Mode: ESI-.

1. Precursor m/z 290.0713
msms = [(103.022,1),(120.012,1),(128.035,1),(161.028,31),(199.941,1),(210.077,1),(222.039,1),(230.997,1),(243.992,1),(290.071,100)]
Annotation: Ion C11H16NO6S-, likely [M-H]- of C11H17NO6S; structure open. Likely class: Carboxylic acids and derivatives. Collision energy 10.
Peaks: 290.071: precursor | 222.039: C10H8NO5- (loss of CH8OS) | 161.028: C6H9O3S- (loss of C5H7NO3)

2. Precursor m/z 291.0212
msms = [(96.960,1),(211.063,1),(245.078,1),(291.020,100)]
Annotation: Ion formula probably C7H15O8S2-. Collision energy 10.
Peaks: 291.020: precursor | 211.063: C7H15O5S- (loss of SO3) | 96.960: HO4S- (loss of C7H14O4S)

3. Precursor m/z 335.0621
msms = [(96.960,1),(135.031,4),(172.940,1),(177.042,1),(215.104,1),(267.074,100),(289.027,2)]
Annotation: Candidate ion formulas, none certain: C12H15O11- (73% of fragment height). Top candidate: [M-H]- of C12H16O11. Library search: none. Collision energy 25.

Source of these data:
Species named by the depositors: Homo sapiens
Project: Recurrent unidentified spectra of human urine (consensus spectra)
